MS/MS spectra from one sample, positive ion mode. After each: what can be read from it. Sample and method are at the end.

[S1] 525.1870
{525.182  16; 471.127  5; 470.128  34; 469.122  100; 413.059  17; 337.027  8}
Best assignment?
Neutral losses: C4H8 to 469.122. Formula candidates: C32H26N2NaO4+ 0.15. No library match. Retention 18.9 min.

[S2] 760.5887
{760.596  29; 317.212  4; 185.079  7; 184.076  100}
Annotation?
Likely formula C42H82NO8P ([M+H]+, ion C42H83NO8P+). Retention 19.1 min.

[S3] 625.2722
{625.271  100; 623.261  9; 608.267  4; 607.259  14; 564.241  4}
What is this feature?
Tentative composition C35H37N4O7+. Retention 19.1 min.
Candidates for C35H36N4O7 [M+H]+, with the chance of each: CC12Oc3c(c(O)c4c(=O)cc(CO)oc4c3C(CCO)c3ccnc(N)c3C3CCC4=C3C1Cc1cnc(N)cc1C4)CC2O (in silico), p=0.10; other, p=0.90
Peaks: 625.271 C35H37N4O7+ (precursor); 607.259 C35H35N4O6+ loss of H2O

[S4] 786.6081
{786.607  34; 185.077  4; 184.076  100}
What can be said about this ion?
The ion is C44H85NO8P+. Likely class: Glycerophospholipids. Retention 19.5 min.

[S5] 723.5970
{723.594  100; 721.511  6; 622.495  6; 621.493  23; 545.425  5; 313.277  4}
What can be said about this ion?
Formula candidates: C47H79O5+ 0.14. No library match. Retention 20.0 min.

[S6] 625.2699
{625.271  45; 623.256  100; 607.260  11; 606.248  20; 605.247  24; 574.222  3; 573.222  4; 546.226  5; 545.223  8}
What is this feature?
Neutral losses: H2O to 607.260. Formula candidates: C34H41O11+ 0.85; C22H45N2O18+ 0.08. If right, neutral C34H40O11, [M+H]+. Assuming C34H41O11+: peaks explained: 607.260 C34H39O10+, 545.223 C32H33O8+. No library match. Retention 20.8 min.

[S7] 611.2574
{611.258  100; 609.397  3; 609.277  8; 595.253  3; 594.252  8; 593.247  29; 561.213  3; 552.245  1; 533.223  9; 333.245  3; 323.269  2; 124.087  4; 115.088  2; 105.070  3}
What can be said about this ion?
Neutral losses: H2O to 593.247. Fragments with one fitting formula: 115.088 C5H11N2O+. No confident formula. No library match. Retention 21.2 min.

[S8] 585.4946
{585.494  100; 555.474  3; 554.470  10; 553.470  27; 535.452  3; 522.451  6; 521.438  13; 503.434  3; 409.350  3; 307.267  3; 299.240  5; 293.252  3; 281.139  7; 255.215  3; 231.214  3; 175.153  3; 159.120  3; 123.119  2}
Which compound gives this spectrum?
Neutral losses: CH4O to 553.470. Fragments with one fitting formula: 123.119 C9H15+. No confident formula. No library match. Retention 21.3 min.

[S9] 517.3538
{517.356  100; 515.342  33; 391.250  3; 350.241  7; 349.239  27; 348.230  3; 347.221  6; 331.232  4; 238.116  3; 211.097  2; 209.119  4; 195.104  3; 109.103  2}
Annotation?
Fragments with one fitting formula: 109.103 C8H13+. No confident formula. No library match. Retention 21.8 min.

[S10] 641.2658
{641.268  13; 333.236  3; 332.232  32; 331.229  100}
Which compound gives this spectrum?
Formula candidates: C35H37N4O8+ 0.11. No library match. Retention 21.9 min.

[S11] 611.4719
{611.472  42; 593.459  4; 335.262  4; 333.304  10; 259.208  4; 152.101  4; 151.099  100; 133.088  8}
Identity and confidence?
Tentative composition C39H63O5+. Retention 22.2 min.
Peaks: 611.472 C39H63O5+ (precursor); 335.262 C21H35O3+; 333.304 C19H41O4+; 259.208 C18H27O+; 151.099 C6H15O4+

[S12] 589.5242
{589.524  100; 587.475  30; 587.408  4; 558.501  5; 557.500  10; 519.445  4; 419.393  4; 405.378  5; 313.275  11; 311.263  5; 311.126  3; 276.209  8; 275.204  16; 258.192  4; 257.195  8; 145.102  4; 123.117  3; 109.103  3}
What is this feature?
Neutral losses: CH4O to 557.500. Fragments with one fitting formula: 109.103 C8H13+. No confident formula. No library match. Retention 22.3 min.

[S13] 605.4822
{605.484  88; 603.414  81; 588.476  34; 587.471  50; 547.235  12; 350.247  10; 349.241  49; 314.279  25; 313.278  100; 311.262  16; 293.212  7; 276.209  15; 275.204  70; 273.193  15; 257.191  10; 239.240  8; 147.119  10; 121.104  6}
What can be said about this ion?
Tentative composition C37H65O6+. Retention 22.3 min.
Peaks: 605.484 C37H65O6+ (precursor); 587.471 C37H63O5+ loss of H2O; 349.241 C21H33O4+; 313.278 C19H37O3+; 311.262 C19H35O3+; 293.212 C18H29O3+; 275.204 C18H27O2+; 257.191 C18H25O+; 239.240 C16H31O+; 147.119 C11H15+; 121.104 C9H13+

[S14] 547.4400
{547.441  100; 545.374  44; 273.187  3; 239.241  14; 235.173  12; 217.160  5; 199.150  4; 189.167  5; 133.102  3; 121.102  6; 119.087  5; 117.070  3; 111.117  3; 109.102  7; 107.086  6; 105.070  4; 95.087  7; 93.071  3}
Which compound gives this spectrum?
Fragments with one fitting formula: 119.087 C9H11+, 111.117 C8H15+, 95.087 C7H11+, 93.071 C7H9+. No confident formula. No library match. Retention 22.4 min.

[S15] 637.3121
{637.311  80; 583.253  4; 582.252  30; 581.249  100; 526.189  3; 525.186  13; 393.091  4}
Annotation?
Neutral losses: C4H8 to 581.249. Formula candidates: C29H49O15+ 0.44. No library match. Retention 22.5 min.

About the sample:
Source: Desmonostoc sp.
Mass spectrometer: impact
Preparation in this study: Cyanobacterial extracts fractionated by activity-guided chromatography; bioactive fractions analysed by LC-HRMS/MS (Bruker impact QTOF) and GNPS dereplication.
This injection: fraction: BB1; strain: Cc2 (strain 142)
Data set: Fractionation of strain 142 and 5
